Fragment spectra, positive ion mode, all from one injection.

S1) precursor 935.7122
dominant	479.349 [C30H48NaO3+] / 480.353
intermediate	476.238 / 477.231
minor	73.903 / 199.027 / 436.368 / 453.362 / 475.226 / 478.232 / 479.229 / 480.248 / 481.362 / 497.359 / 520.357 / 520.397 / 551.238 / 680.341
Best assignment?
Ion formula probably C60H96NaO6+. Confidence 0.81. Elutes at 619 s.

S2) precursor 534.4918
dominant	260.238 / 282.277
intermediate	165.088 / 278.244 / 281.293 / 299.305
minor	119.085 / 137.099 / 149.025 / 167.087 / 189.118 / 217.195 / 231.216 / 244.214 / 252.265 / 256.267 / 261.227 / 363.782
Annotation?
Ion formula probably C34H64NO3+. Elutes at 944 s.

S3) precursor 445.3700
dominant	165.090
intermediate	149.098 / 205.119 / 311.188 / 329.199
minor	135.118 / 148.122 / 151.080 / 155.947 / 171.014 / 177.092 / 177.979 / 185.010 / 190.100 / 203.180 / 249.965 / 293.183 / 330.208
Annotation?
Likely formula C29H48O3 ([M+H]+, ion C29H49O3+). Elutes at 579 s.

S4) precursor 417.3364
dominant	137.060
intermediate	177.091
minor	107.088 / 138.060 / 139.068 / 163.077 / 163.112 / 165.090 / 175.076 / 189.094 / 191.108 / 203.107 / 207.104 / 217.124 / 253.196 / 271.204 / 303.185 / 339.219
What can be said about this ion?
Tentative formulas, best first: C27H45O3+ 0.22. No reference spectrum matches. Elutes at 522 s.

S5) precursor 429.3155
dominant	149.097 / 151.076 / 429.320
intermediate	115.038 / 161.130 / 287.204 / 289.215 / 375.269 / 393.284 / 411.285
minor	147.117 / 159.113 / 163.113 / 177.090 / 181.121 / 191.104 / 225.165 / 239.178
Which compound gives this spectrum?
Fragments with one fitting formula: 163.113 C11H15O+, 159.113 C7H15N2O2+, 149.097 C10H13O+, 147.117 C11H15+. No formula scored well. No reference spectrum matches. Elutes at 493 s.

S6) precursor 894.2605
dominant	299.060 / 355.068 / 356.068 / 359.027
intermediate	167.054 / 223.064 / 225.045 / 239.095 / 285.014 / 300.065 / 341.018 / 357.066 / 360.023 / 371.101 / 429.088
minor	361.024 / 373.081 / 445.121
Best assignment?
Likely siloxane background ion. Confidence 0.95. Elutes at 975 s.

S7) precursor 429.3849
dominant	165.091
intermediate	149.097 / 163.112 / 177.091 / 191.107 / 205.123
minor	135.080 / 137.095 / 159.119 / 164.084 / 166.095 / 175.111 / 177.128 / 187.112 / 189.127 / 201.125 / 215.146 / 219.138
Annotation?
Fragments with one fitting formula: 163.112 C11H15O+, 149.097 C10H13O+. No formula scored well. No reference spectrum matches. Elutes at 995 s.

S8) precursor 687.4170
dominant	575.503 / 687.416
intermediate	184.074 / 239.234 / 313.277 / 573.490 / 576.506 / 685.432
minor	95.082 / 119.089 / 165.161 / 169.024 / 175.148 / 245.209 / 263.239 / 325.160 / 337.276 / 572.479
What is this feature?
Fragments with one fitting formula: 169.024 C6H5N2O4+. No formula scored well. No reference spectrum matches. Elutes at 931 s.

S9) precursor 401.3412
dominant	137.060 [C8H9O2+] / 177.091 [C11H13O2+]
intermediate	115.963 / 117.960 / 138.064 / 191.107 [C12H15O2+]
minor	116.971 / 133.971 / 135.968 / 149.096 / 149.986 / 150.956 / 163.076 [C10H11O2+] / 178.098 / 247.940 / 274.931 / 331.956 / 351.958
Best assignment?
Ion formula probably C27H45O2+. This scan alone may not settle the call. Confidence 0.83. Elutes at 693 s.
Candidates for C27H44O2 [M+H]+, with the chance of each: 10% CC(=CCCC(C)CCCC1(C)CCc2cc(O)cc(C)c2O1)CCCC(C)C | 10% CC(C)=CCCC(C)CCCC(C)CCCC1(C)CCc2cc(O)cc(C)c2O1 | 5% CC(=CCCC1(C)CCc2cc(O)cc(C)c2O1)CCCC(C)CCCC(C)C | 75% none of these

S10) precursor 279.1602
dominant	149.023 [C8H5O3+ (loss of C8H18O)] / 275.152
intermediate	150.027 / 276.155
minor	121.030 / 126.023 / 164.074 / 165.014 / 167.070 / 192.925 / 201.042 / 201.926 / 205.109 / 210.922 / 219.942 / 239.135 / 257.142 / 258.146
What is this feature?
[M+H]+ of C16H22O4; a weak lead is Dibutyl phthalate, CCCCOC(=O)c1ccccc1C(=O)OCCCC or something close to it. Class: Benzene and substituted derivatives. Confidence 0.56. Elutes at 480 s.
Candidates for C16H22O4 [M+H]+, with the chance of each: 19% Octyl hydrogen phthalate, CCCCCCCCOC(=O)c1ccccc1C(=O)O | 9% Dibutyl phthalate, CCCCOC(=O)c1ccccc1C(=O)OCCCC | 4% Diisobutyl phthalate, CC(C)COC(=O)c1ccccc1C(=O)OCC(C)C | 68% none of these

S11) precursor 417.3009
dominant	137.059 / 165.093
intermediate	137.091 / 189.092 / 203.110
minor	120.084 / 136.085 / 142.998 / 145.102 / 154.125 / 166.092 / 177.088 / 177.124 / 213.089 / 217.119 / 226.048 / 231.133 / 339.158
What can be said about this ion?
Fragments with one fitting formula: 145.102 C11H13+, 142.998 C5H3O5+. No formula scored well. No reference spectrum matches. Elutes at 556 s.

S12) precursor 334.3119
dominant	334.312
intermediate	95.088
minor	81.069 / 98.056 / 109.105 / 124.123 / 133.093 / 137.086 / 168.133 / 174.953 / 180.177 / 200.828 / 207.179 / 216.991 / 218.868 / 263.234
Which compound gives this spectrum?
The ion is C22H40NO+. This scan alone may not settle the call. Elutes at 806 s.

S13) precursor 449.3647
dominant	151.075 [C9H11O2+] / 191.106 [C12H15O2+]
intermediate	152.080 / 165.092 / 177.091 [C11H13O2+] / 192.109 / 205.125
minor	123.080 [C8H11O+] / 135.083 / 164.083 / 166.096 / 178.093 / 189.094 / 191.078 / 203.108 [C13H15O2+] / 206.125 / 217.124 [C14H17O2+] / 431.350
What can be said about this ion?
Ion formula probably C28H49O4+. This ion alone may not settle the call. Confidence 0.74. Elutes at 585 s.

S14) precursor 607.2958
dominant	547.270 [C34H35N4O3+ (loss of C2H4O2)] / 607.294 [C36H39N4O5+ (precursor)]
intermediate	109.104 / 548.277 [C34H36N4O3+•]
minor	125.095 / 147.119 / 153.094 / 180.143 / 202.024 / 272.008 / 283.118 [C12H17N3O5+•] / 325.218 [C22H29O2+] / 333.153 [C25H19N+•] / 367.129 [C20H19N2O5+] / 447.225 / 461.230 [C27H31N3O4+•] / 522.362 / 587.385
Annotation?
Ion formula probably C36H39N4O5+. This scan alone may not settle the call. Confidence 0.84. Elutes at 785 s.

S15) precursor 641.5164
dominant	145.061 [C5H9N2O3+] / 237.220 / 266.247 [C17H32NO+] / 294.242 [C18H32NO2+]
intermediate	106.049 [C3H8NO3+] / 238.224 / 312.253 [C18H34NO3+] / 381.273 / 399.283
minor	146.064 / 163.070 / 219.212 [C16H27+] / 267.252 / 295.246 / 308.258 [C19H34NO2+] / 313.251 / 330.264 [C18H36NO4+] / 382.272
What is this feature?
The ion is C36H69N2O7+. Confidence 1.00. Elutes at 938 s.

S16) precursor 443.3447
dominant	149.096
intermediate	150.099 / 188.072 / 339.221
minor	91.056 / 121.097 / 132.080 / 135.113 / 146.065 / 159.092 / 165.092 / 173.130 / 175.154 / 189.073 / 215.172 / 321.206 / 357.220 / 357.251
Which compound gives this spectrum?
Fragments with one fitting formula: 159.092 C10H11N2+, 149.096 C10H13O+, 135.113 C5H15N2O2+. No formula scored well. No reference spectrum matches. Elutes at 653 s.

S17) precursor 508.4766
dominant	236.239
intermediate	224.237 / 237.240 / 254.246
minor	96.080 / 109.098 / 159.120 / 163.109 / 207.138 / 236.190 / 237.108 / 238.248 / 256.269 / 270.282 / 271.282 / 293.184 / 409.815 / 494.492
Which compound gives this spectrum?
Ion formula probably C32H62NO3+. This scan alone may not settle the call. Elutes at 963 s.

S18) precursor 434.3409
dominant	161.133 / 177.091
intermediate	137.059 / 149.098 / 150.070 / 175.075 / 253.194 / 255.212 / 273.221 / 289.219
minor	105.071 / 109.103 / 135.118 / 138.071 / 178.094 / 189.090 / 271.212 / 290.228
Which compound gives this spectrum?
Fragments with one fitting formula: 161.133 C12H17+. Tentative formulas, best first: C23H49NO4P+ 0.14. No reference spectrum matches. Elutes at 524 s.

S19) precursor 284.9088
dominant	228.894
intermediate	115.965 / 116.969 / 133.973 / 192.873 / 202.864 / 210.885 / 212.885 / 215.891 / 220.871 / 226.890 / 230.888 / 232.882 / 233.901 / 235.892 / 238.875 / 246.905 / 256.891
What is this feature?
Likely inorganic or metal-containing ion. Confidence 0.65. Elutes at 991 s.

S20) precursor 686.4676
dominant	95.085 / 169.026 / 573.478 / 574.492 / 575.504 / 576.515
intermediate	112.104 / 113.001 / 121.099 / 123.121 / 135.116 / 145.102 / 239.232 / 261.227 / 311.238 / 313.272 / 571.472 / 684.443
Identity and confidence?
Fragments with one fitting formula: 145.102 C11H13+. No formula scored well. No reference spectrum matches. Elutes at 942 s.

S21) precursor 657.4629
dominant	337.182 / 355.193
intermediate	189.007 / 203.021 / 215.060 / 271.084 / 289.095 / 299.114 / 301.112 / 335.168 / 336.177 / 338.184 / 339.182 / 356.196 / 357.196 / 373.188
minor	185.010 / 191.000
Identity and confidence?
Tentative formulas, best first: C35H66N2O7P+ 0.42. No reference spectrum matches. Elutes at 518 s.

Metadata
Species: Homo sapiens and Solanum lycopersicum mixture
Mass spectrometer: maXis
Serum percent: 50
Material: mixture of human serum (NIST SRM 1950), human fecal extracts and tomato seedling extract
Extract: 70/30 methanol/water, SPE Oasis HLB
Project: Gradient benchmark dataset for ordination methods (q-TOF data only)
